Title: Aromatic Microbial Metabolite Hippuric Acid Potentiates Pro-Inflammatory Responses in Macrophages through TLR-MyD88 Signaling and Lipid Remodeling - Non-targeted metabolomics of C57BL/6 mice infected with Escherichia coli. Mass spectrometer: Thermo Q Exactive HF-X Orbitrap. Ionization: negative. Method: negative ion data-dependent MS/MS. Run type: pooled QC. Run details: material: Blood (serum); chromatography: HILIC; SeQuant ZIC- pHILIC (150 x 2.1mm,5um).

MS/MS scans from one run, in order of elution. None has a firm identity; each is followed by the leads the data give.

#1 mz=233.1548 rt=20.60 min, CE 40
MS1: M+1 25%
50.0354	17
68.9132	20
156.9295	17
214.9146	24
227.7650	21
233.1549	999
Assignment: Ion formula probably C15H21O2-.

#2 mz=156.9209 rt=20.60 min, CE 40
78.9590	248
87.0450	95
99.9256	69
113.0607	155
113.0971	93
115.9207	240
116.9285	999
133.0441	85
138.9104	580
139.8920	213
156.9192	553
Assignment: Likely inorganic or metal-containing ion. The spectrum may be mixed.

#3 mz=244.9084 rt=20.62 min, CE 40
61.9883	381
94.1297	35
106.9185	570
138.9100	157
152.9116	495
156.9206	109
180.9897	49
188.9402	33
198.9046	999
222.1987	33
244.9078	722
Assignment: Likely inorganic or metal-containing ion. The spectrum may be mixed.

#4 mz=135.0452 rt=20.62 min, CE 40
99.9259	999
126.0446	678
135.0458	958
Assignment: Ion formula C8H7O2-; adduct and structure open. This scan alone may not settle the call. The spectrum may be mixed.

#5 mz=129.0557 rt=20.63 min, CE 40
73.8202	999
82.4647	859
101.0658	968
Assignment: Ion formula C6H9O3-; adduct and structure open. This scan alone may not settle the call. The spectrum may be mixed.

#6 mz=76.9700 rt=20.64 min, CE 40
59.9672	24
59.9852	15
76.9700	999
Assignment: Likely inorganic or metal-containing ion. This scan alone may not settle the call.

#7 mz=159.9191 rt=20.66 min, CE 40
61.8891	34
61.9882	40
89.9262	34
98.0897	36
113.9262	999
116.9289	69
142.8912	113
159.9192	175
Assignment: Likely inorganic or metal-containing ion. The spectrum may be mixed.

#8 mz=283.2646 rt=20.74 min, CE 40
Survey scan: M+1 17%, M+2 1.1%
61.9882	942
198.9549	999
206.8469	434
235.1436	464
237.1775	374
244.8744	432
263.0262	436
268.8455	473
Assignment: Ion formula probably C18H35O2-. Some main peaks are unassigned, so the spectrum may be mixed.

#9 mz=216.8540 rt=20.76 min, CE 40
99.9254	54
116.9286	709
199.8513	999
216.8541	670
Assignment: Likely inorganic or metal-containing ion.

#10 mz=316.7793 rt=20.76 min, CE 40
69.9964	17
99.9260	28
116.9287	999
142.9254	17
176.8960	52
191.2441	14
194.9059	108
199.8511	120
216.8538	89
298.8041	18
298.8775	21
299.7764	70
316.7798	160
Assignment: Likely inorganic or metal-containing ion.

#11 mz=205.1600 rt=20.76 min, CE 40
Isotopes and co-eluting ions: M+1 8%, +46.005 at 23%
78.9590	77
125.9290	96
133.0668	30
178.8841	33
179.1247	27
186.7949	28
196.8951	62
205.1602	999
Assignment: Ion formula C14H21O-; adduct and structure open. This scan alone may not settle the call.

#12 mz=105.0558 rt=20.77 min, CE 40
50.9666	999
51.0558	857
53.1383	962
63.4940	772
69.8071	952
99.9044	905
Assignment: Ion formula C4H9O3-; adduct and structure open. Some main peaks are unassigned, so the spectrum may be mixed. The spectrum may be mixed.

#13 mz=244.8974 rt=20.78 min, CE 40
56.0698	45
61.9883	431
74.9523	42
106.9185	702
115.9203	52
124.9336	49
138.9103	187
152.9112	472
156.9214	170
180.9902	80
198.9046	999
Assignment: Likely inorganic or metal-containing ion.

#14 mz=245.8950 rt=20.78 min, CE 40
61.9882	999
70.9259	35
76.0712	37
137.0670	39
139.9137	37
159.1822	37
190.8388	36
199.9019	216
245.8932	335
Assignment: Likely inorganic or metal-containing ion. This scan alone may not settle the call.

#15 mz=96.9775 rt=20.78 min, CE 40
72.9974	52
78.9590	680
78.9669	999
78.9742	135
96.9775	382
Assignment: Likely inorganic or metal-containing ion. The spectrum may be mixed.
